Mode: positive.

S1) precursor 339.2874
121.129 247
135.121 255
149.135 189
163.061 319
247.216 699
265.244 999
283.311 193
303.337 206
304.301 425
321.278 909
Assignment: Ion formula probably C21H39O3+. Much of the strong signal is not assigned to this ion. Retention 81.2 min.

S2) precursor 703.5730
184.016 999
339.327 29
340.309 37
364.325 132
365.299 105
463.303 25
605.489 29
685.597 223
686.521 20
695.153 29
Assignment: Tentative formulas, best first: C39H80N2O6P+ 0.08. Retention 81.5 min.

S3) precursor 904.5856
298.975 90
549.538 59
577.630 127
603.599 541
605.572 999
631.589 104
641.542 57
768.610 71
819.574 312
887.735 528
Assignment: Ion formula probably C47H87NO13P+. Retention 81.8 min.
Peaks: 549.538 = C40H69+

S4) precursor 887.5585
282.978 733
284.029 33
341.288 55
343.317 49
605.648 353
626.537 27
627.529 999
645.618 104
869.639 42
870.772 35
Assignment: Likely formula C47H83O13P ([M+H]+, ion C47H84O13P+). Retention 81.8 min.
Peaks: 627.529 = C41H71O4+ | 645.618 = C43H81O3+

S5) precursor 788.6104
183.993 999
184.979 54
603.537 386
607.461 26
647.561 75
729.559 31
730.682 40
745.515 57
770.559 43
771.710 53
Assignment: Ion formula probably C44H87NO8P+. This scan alone may not settle the call. Retention 81.9 min.

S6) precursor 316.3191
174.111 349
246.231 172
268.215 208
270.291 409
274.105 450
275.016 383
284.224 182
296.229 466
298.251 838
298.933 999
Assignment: The ion is C19H42NO2+. Retention 81.9 min.

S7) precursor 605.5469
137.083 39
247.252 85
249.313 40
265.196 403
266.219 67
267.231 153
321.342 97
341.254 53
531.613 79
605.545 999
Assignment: Ion formula probably C39H73O4+. This scan alone may not settle the call. Retention 82.0 min.

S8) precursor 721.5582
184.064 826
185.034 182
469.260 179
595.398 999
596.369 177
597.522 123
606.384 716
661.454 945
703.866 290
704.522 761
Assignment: Ion formula probably C42H78N2O5P+. This scan alone may not settle the call. Much of the strong signal is not assigned to this ion. Retention 82.2 min.

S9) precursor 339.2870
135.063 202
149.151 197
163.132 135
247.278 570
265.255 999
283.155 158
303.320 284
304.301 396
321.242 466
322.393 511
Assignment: Ion formula probably C21H39O3+. This scan alone may not settle the call. Much of the strong signal is not assigned to this ion. Retention 82.3 min.

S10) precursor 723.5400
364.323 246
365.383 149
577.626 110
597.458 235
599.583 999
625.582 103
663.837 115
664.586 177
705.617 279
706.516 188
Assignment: Losses from the precursor: NH3 to 706.516. Tentative formulas, best first: C41H76N2O6P+ 0.13. Retention 82.4 min.

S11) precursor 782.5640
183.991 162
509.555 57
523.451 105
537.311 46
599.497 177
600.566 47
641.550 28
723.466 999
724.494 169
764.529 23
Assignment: The ion is C42H82NNaO8P+. This scan alone may not settle the call. Much of the strong signal is not assigned to this ion. Retention 82.4 min.

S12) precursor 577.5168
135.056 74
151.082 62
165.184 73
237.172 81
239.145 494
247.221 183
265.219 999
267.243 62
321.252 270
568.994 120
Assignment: The ion is C37H69O4+. This scan alone may not settle the call. Retention 82.5 min.

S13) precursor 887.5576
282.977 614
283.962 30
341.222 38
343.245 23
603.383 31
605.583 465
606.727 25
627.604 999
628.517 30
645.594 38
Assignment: Likely formula C47H83O13P ([M+H]+, ion C47H84O13P+). This scan alone may not settle the call. Retention 82.9 min.
Peaks: 605.583 = C40H77O3+ | 627.604 = C43H79O2+

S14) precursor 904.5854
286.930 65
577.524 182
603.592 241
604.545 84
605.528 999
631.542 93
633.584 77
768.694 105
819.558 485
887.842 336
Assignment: Ion formula probably C47H87NO13P+. Retention 82.9 min.
Peaks: 604.545 = C35H74NO6+

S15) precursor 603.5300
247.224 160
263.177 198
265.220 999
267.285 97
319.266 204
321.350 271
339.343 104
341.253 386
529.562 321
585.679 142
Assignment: The ion is C39H71O4+. This scan alone may not settle the call. Retention 82.9 min.

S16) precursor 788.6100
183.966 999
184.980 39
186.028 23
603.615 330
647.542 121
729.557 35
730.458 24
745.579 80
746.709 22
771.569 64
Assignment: Ion formula probably C44H87NO8P+. This scan alone may not settle the call. Much of the strong signal is not assigned to this ion. Retention 83.0 min.

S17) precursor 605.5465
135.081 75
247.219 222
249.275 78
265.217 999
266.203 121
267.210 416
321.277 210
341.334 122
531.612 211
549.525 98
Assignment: Ion formula probably C39H73O4+. Retention 83.1 min.

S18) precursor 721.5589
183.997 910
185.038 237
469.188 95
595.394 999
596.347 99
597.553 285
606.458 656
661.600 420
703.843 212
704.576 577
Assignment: Ion formula probably C42H78N2O5P+. This scan alone may not settle the call. Much of the strong signal is not assigned to this ion. Retention 83.2 min.

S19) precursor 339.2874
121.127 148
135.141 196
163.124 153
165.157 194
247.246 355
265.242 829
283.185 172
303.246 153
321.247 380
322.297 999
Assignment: The ion is C21H39O3+. This scan alone may not settle the call. Much of the strong signal is not assigned to this ion. Retention 83.5 min.

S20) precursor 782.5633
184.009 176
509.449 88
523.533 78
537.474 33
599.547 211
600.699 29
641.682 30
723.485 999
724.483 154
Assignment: Ion formula probably C42H82NNaO8P+. Retention 83.5 min.

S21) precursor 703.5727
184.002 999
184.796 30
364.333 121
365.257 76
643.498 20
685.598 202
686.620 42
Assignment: Tentative formulas, best first: C39H80N2O6P+ 0.16; C46H75N2O3+ 0.10. Retention 83.7 min.

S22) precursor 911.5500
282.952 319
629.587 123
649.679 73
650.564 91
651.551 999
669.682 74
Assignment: A weak lead: PI 40:7, C49H81O13P, [M+H]+. What was isolated is the M+2 isotope of that ion. Retention 83.9 min.

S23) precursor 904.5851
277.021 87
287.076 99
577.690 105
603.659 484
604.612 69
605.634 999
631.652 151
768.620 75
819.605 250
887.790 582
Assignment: Ion formula probably C47H87NO13P+. Retention 84.0 min.

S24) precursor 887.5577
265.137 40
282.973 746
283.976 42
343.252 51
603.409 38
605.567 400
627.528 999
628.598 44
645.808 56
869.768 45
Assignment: Ion formula probably C47H84O13P+. This scan alone may not settle the call. Retention 84.0 min.

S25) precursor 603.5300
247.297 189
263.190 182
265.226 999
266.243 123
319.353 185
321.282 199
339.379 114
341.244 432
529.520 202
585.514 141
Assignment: Ion formula probably C39H71O4+. This scan alone may not settle the call. Much of the strong signal is not assigned to this ion. Retention 84.0 min.

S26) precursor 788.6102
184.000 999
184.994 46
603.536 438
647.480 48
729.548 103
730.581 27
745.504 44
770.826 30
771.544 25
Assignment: A weak lead: PC 36:1, C44H86NO8P, [M+H]+. This scan alone may not settle the call. Retention 84.0 min.
Peaks: 184.000 = C3H7NO6P+ | 603.536 = C42H69NO+•

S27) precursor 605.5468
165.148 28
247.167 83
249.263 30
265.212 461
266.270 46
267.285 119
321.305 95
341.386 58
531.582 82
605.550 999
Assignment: Ion formula probably C39H73O4+. This scan alone may not settle the call. Retention 84.2 min.

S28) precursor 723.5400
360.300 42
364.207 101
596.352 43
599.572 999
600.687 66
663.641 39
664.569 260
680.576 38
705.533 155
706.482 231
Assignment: Ion formula probably C41H76N2O6P+. Retention 84.5 min.

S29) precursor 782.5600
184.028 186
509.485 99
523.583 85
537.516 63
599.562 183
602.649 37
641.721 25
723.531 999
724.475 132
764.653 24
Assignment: Likely the lipid PC 34:1 (C42H82NO8P, [M+Na]+). This scan alone may not settle the call. Retention 84.6 min.
Peaks: 723.531 = C42H76O7P+

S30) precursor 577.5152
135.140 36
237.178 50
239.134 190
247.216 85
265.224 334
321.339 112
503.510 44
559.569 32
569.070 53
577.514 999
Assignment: The ion is C37H69O4+. This scan alone may not settle the call. Retention 84.7 min.

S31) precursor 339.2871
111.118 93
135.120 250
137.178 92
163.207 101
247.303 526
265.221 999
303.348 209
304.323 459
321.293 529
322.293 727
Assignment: The ion is C21H39O3+. This scan alone may not settle the call. Much of the strong signal is not assigned to this ion. Retention 84.8 min.

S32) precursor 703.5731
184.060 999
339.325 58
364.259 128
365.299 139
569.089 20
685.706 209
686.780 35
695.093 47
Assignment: Tentative formulas, best first: C39H80N2O6P+ 0.11. Retention 85.0 min.

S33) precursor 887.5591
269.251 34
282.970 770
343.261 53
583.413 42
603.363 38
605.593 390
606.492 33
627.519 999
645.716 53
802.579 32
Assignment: A weak lead: PI 38:4, C47H83O13P, [M+H]+. This scan alone may not settle the call. Retention 85.0 min.
Peaks: 343.261 = C23H35O2+ | 627.519 = C37H71O7+

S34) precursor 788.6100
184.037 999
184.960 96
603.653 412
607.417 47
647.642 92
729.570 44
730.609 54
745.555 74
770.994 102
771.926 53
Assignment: Ion formula probably C44H87NO8P+. This scan alone may not settle the call. Retention 85.1 min.
Peaks: 184.037 = C4H11NO5P+ | 730.609 = C42H85NO6P+

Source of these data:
Organism: Homo sapiens
Mass spectrometer: LTQ Orbitrap Velos
Preparation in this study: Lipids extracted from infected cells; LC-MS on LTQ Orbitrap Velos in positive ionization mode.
Treatment: icSARS-CoV delta ORF6 mutant infection
Method: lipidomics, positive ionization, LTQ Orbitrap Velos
Strain: 2B4
Time: 0 h post-infection
Material: cells
Dose: MOI 5
Project: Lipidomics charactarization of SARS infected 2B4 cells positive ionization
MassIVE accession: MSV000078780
